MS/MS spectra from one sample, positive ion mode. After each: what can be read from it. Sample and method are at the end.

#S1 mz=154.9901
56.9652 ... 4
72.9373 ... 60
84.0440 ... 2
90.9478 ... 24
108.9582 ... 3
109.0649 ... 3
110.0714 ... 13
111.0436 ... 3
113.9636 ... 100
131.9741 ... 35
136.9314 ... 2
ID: Reads as inorganic or metal-containing ion. Eluted at 43 s.

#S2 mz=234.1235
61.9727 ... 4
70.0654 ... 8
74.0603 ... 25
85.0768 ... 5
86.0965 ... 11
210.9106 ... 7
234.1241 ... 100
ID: Ion formula probably C12H16N3O2+. Eluted at 41 s.
Peak assignments: m/z 234.1241 precursor; m/z 86.0965 C5H12N+; m/z 85.0768 C4H9N2+; m/z 74.0603 C3H8NO+; m/z 70.0654 C4H8N+

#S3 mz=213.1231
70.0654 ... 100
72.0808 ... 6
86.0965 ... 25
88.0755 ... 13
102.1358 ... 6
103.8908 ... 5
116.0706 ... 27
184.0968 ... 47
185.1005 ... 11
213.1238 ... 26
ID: Tentatively Pro-Pro, O=C(O)C1CCCN1C(=O)C1CCCN1 or a related isomer (C10H16N2O3, [M+H]+). Likely class: Carboxylic acids and derivatives. Eluted at 42 s.
Possible structures for C10H16N2O3 [M+H]+ (probability): Pro-Pro, O=C(O)C1CCCN1C(=O)C1CCCN1: 53%; none of these: 47%
Peak assignments: m/z 213.1238 precursor; m/z 184.0968 C9H14NO3+ (CH3N lost); m/z 116.0706 C5H10NO2+ (C5H7NO lost); m/z 88.0755 C4H10NO+; m/z 86.0965 C5H12N+; m/z 72.0808 C4H10N+; m/z 70.0654 C4H8N+

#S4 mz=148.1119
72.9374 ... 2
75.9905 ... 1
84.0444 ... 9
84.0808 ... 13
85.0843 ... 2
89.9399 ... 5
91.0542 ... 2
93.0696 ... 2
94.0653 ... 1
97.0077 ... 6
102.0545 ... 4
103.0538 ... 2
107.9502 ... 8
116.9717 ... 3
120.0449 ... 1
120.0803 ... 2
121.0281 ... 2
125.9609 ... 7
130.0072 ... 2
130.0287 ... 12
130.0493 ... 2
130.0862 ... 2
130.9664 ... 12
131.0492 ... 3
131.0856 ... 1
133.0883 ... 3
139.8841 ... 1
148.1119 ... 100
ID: Ion formula C10H14N+; adduct and structure open. May be an in-source fragment. Eluted at 38 s.

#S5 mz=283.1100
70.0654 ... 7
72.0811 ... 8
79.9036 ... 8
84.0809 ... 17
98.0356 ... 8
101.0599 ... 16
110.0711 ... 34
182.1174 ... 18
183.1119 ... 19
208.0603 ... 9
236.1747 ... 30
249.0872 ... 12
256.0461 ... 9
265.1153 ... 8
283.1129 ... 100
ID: Fragments with one fitting formula: 101.0599 C5H9O2+, 84.0809 C5H10N+, 72.0811 C4H10N+, 70.0654 C4H8N+. Often a marker: 84.0809 (lysine or pipecolate immonium), 70.0654 (proline immonium); isomers are possible. Eluted at 39 s.

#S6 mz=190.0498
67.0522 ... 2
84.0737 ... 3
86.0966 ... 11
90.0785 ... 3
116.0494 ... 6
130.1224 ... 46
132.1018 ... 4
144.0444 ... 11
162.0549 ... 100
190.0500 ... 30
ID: Tentatively Kynurenic acid, O=C(O)c1cc(=O)c2ccccc2[nH]1 (C10H7NO3, [M+H]+). Likely class: Quinolines and derivatives. Eluted at 40 s.
Possible structures for C10H7NO3 [M+H]+ (probability): Kynurenic acid, O=C(O)c1cc(=O)c2ccccc2[nH]1: 67%; 8-hydroxy-2-quinolinecarboxylic acid, O=C(O)c1ccc2cccc(O)c2n1: 5%; 3-Hydroxyquinoline-2-carboxylic acid, O=C(O)c1nc2ccccc2cc1O: 3%; none of these: 25%
Peak assignments: m/z 190.0500 precursor; m/z 162.0549 C9H8NO2+ (CO lost); m/z 144.0444 C9H6NO+ (CH2O2 lost); m/z 116.0494 C8H6N+ (C2H2O3 lost)

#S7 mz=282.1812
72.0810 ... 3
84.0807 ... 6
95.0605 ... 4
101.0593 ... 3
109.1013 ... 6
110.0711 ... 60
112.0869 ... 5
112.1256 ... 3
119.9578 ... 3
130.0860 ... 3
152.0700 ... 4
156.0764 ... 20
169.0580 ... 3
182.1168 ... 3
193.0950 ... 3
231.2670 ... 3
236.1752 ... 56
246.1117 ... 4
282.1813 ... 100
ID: Likely 3-(1H-imidazol-5-yl)-2-(octanoylamino)propanoic acid, CCCCCCCC(=O)NC(Cc1cnc[nH]1)C(=O)O or a close isomer (C14H23N3O3, [M+H]+). Likely class: Carboxylic acids and derivatives. Eluted at 41 s.
Possible structures for C14H23N3O3 [M+H]+ (probability): 3-(1H-imidazol-5-yl)-2-(octanoylamino)propanoic acid, CCCCCCCC(=O)NC(Cc1cnc[nH]1)C(=O)O: 21%; none of these: 79%
Peak assignments: m/z 282.1813 precursor; m/z 236.1752 C13H22N3O+ (CH2O2 lost); m/z 182.1168 C10H16NO2+; m/z 156.0764 C6H10N3O2+; m/z 152.0700 C8H10NO2+; m/z 130.0860 C6H12NO2+; m/z 112.0869 C5H10N3+; m/z 110.0711 C5H8N3+; m/z 109.1013 C8H13+; m/z 101.0593 C5H9O2+; m/z 95.0605 C5H7N2+; m/z 84.0807 C5H10N+; m/z 72.0810 C4H10N+

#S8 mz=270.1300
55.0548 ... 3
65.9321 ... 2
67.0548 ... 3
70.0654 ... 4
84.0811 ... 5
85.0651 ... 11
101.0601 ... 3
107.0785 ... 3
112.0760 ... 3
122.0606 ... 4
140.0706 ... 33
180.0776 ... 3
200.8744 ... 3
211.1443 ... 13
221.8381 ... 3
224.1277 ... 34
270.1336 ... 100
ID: Ion formula probably C13H20NO5+. Eluted at 41 s.
Peak assignments: m/z 270.1336 precursor; m/z 224.1277 C12H18NO3+ (CH2O2 lost); m/z 140.0706 C7H10NO2+; m/z 122.0606 C7H8NO+; m/z 112.0760 C6H10NO+; m/z 101.0601 C5H9O2+; m/z 85.0651 C5H9O+; m/z 84.0811 C5H10N+; m/z 70.0654 C4H8N+; m/z 67.0548 C5H7+; m/z 55.0548 C4H7+

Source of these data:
Organism: Mus musculus
MS platform: Q Exactive
Study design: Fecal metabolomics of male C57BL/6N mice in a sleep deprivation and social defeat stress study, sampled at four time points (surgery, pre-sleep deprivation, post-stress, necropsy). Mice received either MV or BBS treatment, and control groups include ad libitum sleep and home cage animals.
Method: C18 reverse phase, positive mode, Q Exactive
Sleep: sleep deprivation
Material: stool
Extract: methanol-water (1:1)
Strain: C57BL/6N
Time: pre sleep deprivation
Latitude and longitude as deposited: 42.06 N, 87.67 W
Treatment: BBS (control)
Dataset: ONR Primary - Stool
